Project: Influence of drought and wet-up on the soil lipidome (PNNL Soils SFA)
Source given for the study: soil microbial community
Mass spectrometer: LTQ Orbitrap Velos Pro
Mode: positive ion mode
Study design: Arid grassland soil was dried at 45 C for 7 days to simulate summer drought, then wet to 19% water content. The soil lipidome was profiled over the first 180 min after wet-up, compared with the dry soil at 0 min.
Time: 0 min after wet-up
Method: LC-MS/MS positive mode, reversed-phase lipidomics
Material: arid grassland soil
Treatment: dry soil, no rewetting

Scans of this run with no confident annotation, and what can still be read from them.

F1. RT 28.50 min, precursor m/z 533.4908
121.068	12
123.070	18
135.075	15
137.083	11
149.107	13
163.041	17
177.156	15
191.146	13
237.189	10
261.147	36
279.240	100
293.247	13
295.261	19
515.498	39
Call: Ion formula probably C35H65O3+. This scan alone may not settle the call. Much of the strong signal is not assigned to this ion.

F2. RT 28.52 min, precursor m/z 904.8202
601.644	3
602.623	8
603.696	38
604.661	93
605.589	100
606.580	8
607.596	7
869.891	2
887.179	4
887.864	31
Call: The ion is C57H108NO6+. What was isolated is the M+2 isotope of that ion.

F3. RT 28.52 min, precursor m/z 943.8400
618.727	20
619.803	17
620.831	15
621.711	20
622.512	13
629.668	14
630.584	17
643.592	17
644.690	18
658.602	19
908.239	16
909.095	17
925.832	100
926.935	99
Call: The ion is C59H111N2O6+. Another ion of the same compound would help confirm this.

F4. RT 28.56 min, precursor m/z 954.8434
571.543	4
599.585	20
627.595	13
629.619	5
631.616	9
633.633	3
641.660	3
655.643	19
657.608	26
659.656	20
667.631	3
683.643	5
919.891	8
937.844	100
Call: Ion formula probably C61H112NO6+. Likely class: Glycerolipids.
Peak formulas, by exact mass: 937.844: C61H111NO5+•; 631.616: C46H79+; 629.619: C43H81O2+; 627.595: C42H77NO2+•; 571.543: C39H71O2+

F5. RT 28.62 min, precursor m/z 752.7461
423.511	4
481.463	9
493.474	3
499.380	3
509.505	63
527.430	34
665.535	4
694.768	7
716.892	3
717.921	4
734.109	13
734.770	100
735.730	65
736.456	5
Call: Ion formula probably C48H98NO4+. This scan alone may not settle the call.

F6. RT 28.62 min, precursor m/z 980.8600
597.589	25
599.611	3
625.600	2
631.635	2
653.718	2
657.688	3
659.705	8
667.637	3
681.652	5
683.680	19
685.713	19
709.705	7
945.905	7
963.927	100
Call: The ion is C63H114NO6+. This scan alone may not settle the call. Much of the strong signal is not assigned to this ion.

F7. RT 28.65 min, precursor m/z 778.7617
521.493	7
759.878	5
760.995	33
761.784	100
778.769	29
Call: Ion formula probably C50H100NO4+. This scan alone may not settle the call. Much of the strong signal is not assigned to this ion.

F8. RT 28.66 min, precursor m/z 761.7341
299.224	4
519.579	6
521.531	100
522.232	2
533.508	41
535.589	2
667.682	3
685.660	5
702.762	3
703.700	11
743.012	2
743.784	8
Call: Ion formula probably C50H97O4+. Another ion of the same compound would help confirm this.

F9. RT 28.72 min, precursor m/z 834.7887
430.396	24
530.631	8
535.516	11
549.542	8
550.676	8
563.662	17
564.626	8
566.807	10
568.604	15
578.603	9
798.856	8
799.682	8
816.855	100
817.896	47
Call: Ion formula probably C53H104NO5+.

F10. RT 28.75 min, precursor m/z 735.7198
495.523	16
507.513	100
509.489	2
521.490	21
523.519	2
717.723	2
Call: Ion formula probably C48H95O4+.
Peak formulas, by exact mass: 521.490: C34H65O3+; 507.513: C34H67O2+

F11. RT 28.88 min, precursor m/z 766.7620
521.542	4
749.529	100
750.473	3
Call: Ion formula probably C49H100NO4+. Much of the strong signal is not assigned to this ion.

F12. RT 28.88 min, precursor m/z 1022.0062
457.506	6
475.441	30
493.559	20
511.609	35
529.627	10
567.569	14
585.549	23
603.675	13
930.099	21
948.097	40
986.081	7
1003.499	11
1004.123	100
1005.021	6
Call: Ion formula probably C66H133O6+. This scan alone may not settle the call. Much of the strong signal is not assigned to this ion.

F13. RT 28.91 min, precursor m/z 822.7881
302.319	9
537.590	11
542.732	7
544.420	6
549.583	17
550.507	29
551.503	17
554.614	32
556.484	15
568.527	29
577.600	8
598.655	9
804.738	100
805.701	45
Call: Ion formula probably C52H104NO5+.

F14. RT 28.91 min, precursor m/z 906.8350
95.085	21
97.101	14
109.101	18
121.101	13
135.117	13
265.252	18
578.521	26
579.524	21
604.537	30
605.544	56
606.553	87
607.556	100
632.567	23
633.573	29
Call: Ion formula probably C57H110NO6+. What was isolated is the M+2 isotope of that ion.

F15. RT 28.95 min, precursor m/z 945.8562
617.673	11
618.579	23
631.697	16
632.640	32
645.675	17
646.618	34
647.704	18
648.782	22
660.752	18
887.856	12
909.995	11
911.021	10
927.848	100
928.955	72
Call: The ion is C59H113N2O6+. Another ion of the same compound would help confirm this.

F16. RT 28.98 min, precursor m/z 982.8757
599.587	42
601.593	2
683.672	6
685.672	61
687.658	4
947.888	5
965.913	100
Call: Ion formula probably C63H116NO6+.

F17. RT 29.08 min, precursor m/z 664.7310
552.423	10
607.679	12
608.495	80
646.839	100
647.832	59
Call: Likely inorganic or metal-containing ion.

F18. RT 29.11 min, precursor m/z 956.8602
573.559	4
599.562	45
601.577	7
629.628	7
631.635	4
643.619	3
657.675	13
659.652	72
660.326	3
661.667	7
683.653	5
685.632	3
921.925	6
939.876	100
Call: Ion formula probably C61H114NO6+.
Peak formulas, by exact mass: 683.653: C43H87O5+; 631.635: C43H83O2+

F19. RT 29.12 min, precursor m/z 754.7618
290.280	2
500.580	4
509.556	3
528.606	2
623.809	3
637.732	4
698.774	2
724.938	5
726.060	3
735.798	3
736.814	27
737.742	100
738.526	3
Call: Ion formula probably C48H100NO4+. This scan alone may not settle the call.

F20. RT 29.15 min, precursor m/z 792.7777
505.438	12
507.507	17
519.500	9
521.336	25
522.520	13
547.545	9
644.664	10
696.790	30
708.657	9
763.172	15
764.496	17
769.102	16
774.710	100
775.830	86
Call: Ion formula probably C51H102NO4+. This scan alone may not settle the call.

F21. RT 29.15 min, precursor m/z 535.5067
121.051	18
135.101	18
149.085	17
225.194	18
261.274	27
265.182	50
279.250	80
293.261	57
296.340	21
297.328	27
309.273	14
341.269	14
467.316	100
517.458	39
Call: Low-mass fragments fit 135.101 C6H15O3+. Formula: undetermined. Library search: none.

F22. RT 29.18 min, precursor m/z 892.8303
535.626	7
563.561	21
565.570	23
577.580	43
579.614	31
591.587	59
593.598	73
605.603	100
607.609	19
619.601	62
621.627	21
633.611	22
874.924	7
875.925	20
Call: Ion formula probably C56H110NO6+.

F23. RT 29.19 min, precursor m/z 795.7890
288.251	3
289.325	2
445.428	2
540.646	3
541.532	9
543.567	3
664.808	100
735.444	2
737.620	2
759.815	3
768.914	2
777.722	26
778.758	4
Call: Ion formula probably C50H103N2O4+. Another ion of the same compound would help confirm this.

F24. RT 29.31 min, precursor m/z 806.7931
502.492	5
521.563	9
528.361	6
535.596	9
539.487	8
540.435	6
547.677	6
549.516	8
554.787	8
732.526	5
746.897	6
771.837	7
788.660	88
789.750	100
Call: Ion formula probably C52H104NO4+. This scan alone may not settle the call.

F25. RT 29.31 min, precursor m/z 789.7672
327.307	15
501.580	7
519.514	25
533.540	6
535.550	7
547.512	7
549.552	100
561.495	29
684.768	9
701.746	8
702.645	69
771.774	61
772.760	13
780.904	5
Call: Ion formula probably C52H101O4+. Another ion of the same compound would help confirm this.

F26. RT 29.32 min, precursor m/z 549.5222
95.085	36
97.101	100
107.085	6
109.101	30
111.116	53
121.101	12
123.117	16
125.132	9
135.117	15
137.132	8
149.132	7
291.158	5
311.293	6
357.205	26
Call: Ion formula probably C36H69O3+.
Peak formulas, by exact mass: 311.293: C20H39O2+; 149.132: C11H17+; 137.132: C10H17+; 135.117: C10H15+; 125.132: C9H17+; 123.117: C9H15+; 121.101: C9H13+; 111.116: C8H15+; 109.101: C8H13+; 107.085: C8H11+; 97.101: C7H13+; 95.085: C7H11+

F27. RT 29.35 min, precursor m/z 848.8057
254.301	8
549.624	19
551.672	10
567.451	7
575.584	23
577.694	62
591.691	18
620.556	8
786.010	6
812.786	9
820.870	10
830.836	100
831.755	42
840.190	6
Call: Ion formula probably C54H106NO5+. This scan alone may not settle the call.

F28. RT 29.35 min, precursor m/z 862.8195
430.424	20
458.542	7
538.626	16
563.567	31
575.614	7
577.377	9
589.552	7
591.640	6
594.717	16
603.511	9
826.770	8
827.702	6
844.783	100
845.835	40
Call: Ion formula probably C55H108NO5+.
Peak formulas, by exact mass: 844.783: C55H104O5+•; 591.640: C41H83O+; 589.552: C39H73O3+; 430.424: C26H56NO3+

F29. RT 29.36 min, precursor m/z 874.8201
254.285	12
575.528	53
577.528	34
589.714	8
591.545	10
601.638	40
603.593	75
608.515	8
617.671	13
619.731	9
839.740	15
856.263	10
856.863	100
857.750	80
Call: The ion is C56H108NO5+. This scan alone may not settle the call.
